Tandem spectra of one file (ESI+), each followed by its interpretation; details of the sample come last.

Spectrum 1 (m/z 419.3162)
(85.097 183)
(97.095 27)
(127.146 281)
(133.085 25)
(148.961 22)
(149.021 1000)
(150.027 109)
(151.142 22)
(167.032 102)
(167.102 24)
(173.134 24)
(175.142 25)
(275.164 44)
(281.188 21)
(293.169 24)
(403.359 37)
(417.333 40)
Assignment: The ion is C26H43O4+. This scan alone may not settle the call. Some main peaks are unassigned, so the spectrum may be mixed. tR 6.2 min.

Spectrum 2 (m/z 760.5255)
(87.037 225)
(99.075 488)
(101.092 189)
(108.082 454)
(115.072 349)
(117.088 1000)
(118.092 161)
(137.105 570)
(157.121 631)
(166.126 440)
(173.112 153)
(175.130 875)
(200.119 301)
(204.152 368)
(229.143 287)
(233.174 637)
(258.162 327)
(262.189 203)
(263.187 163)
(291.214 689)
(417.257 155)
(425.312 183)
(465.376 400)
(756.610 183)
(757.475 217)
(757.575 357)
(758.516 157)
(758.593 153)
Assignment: Ion formula probably C42H76NNaO7P+. This ion alone may not settle the call. tR 6.3 min.

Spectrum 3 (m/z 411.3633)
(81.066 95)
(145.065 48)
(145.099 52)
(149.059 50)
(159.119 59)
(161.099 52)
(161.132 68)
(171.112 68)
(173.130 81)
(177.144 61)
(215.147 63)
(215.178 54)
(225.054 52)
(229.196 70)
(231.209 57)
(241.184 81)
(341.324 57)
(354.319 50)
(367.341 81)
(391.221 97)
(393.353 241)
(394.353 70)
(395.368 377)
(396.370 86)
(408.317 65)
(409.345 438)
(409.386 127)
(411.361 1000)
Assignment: Ion formula probably C29H47O+. This scan alone may not settle the call. tR 6.3 min.

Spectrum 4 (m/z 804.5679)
(81.024 321)
(99.078 281)
(115.073 354)
(117.087 1000)
(157.101 415) C12H13+
(157.121 313) C9H17O2+
(175.131 625) C9H19O3+
(185.114 517)
(186.120 500)
(206.139 321)
(214.135 290)
(215.145 464)
(233.173 637) C12H25O4+
(244.166 736)
(272.178 302)
(273.185 469) C18H25O2+
(302.207 627)
(389.253 479)
(445.278 283) C22H42N2O5P+
(447.296 443)
(505.333 352) C25H50N2O6P+
(563.378 327)
(621.415 401)
(679.460 365) C39H68O7P+ loss of C6H11N3
(737.500 462) C44H70N2O5P+ loss of CH9NO2
(795.539 434)
(801.557 318)
(802.606 276)
Assignment: Ion formula probably C45H79N3O7P+. This ion alone may not settle the call. tR 6.3 min.

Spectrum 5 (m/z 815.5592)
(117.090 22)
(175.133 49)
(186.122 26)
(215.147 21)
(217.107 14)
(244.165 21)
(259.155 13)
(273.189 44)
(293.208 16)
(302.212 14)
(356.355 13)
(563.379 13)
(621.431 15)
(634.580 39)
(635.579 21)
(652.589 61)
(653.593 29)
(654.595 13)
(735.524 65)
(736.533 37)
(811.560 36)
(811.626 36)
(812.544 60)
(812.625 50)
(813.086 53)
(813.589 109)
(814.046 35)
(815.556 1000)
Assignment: Ion formula probably C46H81NaO8P+. This ion alone may not settle the call. tR 6.3 min.

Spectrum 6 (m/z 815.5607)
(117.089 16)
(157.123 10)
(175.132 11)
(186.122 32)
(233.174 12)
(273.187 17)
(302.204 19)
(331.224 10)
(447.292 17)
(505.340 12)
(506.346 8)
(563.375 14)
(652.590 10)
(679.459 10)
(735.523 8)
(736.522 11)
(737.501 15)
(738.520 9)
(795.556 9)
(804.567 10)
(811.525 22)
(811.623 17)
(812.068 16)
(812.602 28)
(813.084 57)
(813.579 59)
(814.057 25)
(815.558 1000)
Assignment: Ion formula probably C46H81NaO8P+. This ion alone may not settle the call. tR 6.4 min.

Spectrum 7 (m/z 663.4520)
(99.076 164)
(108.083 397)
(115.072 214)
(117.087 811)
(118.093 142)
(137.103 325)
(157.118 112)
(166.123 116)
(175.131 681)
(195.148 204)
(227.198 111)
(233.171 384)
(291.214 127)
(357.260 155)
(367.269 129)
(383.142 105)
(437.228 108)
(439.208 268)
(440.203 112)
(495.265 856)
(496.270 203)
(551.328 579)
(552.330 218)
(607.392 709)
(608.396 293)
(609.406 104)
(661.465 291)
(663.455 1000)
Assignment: The ion is C42H64O4P+. This scan alone may not settle the call. tR 6.4 min.

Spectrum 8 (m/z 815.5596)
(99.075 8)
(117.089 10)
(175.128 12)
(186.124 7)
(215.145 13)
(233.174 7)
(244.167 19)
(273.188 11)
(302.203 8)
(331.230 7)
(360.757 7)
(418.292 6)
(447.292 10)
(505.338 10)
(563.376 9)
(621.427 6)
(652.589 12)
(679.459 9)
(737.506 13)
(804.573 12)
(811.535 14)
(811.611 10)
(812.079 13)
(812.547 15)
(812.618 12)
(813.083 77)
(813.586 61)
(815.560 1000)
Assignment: Ion formula probably C46H81NaO8P+. This ion alone may not settle the call. tR 6.4 min.

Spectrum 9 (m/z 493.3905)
(91.050 364)
(92.055 51)
(109.063 26)
(115.072 145)
(117.086 21)
(119.080 56)
(123.115 22)
(131.083 54)
(137.130 24)
(211.204 36)
(269.247 1000) C17H33O2+
(270.248 144)
(271.264 33)
(435.229 23)
(476.409 25)
Assignment: C30H53O5+; most likely C30H52O5 as [M+H]+. No structure assigned. tR 6.4 min.
Chance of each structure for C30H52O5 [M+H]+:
- 2-[2-(2-phenylmethoxypropoxy)propoxy]propyl tetradecanoate, CCCCCCCCCCCCCC(=O)OCC(C)OCC(C)OCC(C)OCc1ccccc1, p=0.48
- not listed, p=0.52

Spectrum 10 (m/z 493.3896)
(91.049 371)
(92.053 25)
(115.072 116)
(116.076 22)
(117.090 74) C6H13O2+
(119.083 37)
(131.082 30)
(139.073 26)
(269.249 1000) C17H33O2+
(270.250 134)
Assignment: Ion formula probably C30H53O5+. tR 6.4 min.

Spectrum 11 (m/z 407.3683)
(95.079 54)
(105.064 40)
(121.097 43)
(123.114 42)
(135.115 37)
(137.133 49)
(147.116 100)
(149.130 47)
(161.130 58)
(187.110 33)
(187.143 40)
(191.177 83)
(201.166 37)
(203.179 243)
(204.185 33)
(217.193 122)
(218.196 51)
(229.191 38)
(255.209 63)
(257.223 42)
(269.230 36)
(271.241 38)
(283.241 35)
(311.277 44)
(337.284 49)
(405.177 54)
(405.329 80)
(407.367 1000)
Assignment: Ion formula probably C30H47+. tR 6.4 min.

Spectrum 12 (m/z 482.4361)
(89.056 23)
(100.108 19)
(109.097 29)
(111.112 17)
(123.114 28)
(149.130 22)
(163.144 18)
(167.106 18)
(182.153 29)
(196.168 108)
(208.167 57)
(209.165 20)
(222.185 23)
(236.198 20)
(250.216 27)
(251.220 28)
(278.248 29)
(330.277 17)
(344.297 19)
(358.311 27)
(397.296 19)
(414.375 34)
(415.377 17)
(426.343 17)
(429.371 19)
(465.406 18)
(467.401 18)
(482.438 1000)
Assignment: Mass differences fit NH3 to 465.406, C5H8 to 414.375. Formula candidates: C33H56NO+ 0.71. The first would be C33H55NO as [M+H]+. If C33H56NO+: main product ions: 465.406 C33H53O+, 414.375 C28H48NO+, 358.311 C24H40NO+, 344.297 C23H38NO+, 330.277 C22H36NO+, 278.248 C18H32NO+, 250.216 C16H28NO+, 236.198 C15H26NO+, 222.185 C14H24NO+, 208.167 C13H22NO+, 196.168 C12H22NO+, 182.153 C11H20NO+. tR 6.4 min.

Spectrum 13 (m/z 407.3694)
(81.066 62)
(95.081 51)
(109.096 112)
(135.113 55)
(137.129 52)
(147.116 42) C11H15+
(159.119 59)
(161.130 101)
(173.131 62) C13H17+
(177.159 53)
(189.163 41) C14H21+
(191.175 39)
(201.163 56) C15H21+
(203.179 440) C15H23+
(215.181 54)
(217.192 192) C16H25+ loss of C14H22
(218.197 55)
(229.193 46) C17H25+ loss of C13H22
(241.197 60)
(255.207 112) C19H27+ loss of C11H20
(269.227 57) C20H29+ loss of C10H18
(271.253 38)
(297.258 39) C22H33+ loss of C8H14
(311.278 43)
(323.279 55)
(405.171 41)
(405.348 57)
(407.367 1000) C30H47+ precursor
Assignment: The ion is C30H47+. This scan alone may not settle the call. tR 6.4 min.

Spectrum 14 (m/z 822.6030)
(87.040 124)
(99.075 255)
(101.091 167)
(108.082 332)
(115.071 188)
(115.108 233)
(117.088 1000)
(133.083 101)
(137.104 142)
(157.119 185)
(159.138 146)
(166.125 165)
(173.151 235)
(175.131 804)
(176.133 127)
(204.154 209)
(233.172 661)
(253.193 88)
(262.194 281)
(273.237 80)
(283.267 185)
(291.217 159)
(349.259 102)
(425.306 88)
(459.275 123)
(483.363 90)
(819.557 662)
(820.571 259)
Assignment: Low-mass fragments fit 108.082 C7H10N+. tR 6.5 min.

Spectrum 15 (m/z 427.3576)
(95.082 29)
(125.131 24)
(137.125 26)
(149.130 26)
(163.143 24)
(173.093 141)
(203.176 22)
(217.195 27)
(241.157 24)
(241.194 22)
(243.174 26)
(257.222 27)
(269.191 122) C19H25O+ loss of C10H22O
(297.224 32)
(311.298 36)
(407.373 30)
(409.293 23)
(409.346 1000) C29H45O+ loss of H2O
(410.354 218)
(411.358 67)
(425.349 40)
(425.380 67)
(427.356 286)
Assignment: C29H47O2+; most likely C29H46O2 as [M+H]+. No structure assigned. tR 6.5 min.

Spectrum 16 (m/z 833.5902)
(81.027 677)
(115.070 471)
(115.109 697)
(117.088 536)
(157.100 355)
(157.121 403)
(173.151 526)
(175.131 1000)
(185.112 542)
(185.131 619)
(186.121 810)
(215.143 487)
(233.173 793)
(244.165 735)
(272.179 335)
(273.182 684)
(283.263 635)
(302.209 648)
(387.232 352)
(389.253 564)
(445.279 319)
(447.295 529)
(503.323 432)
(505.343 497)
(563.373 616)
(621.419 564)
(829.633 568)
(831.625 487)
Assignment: Tentatively the lipid PC 40:7 (C48H82NO8P, [M+H]+). What was isolated is the M+1 isotope of that ion. tR 6.5 min.

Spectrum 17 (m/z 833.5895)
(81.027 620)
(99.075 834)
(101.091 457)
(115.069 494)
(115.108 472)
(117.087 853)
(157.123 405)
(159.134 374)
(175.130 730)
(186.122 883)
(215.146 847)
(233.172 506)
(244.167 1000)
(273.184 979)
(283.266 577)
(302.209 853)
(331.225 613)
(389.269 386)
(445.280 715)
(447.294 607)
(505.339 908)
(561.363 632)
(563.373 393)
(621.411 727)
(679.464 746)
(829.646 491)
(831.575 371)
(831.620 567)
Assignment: Ion formula probably C48H83NO8P+. What was isolated is the M+1 isotope of that ion. tR 6.5 min.

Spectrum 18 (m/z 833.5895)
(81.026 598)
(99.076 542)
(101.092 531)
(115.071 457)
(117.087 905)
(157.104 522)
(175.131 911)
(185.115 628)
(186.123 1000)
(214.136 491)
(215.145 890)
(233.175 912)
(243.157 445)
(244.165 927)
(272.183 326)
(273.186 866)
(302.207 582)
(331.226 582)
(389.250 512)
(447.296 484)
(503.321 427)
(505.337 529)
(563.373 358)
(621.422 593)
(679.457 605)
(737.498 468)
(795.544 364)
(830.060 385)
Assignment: Tentatively the lipid PC 40:7 (C48H82NO8P, [M+H]+). What was isolated is the M+1 isotope of that ion. tR 6.5 min.

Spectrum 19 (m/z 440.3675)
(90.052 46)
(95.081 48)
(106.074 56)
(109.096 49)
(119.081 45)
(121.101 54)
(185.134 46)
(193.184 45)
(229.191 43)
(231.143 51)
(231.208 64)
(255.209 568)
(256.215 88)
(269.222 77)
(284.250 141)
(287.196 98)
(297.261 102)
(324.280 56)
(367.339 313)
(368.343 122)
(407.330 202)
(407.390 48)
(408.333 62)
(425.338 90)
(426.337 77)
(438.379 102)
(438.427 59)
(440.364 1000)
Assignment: Low-mass fragments fit 121.101 C9H13+. tR 6.5 min.

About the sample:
Sample origin: Homo sapiens
MS platform: maXis
Study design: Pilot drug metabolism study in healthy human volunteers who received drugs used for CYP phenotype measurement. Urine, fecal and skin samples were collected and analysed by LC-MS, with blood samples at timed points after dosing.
Sample metadata: clinical group: healthy; material: skin
Project: DrugMetabolism
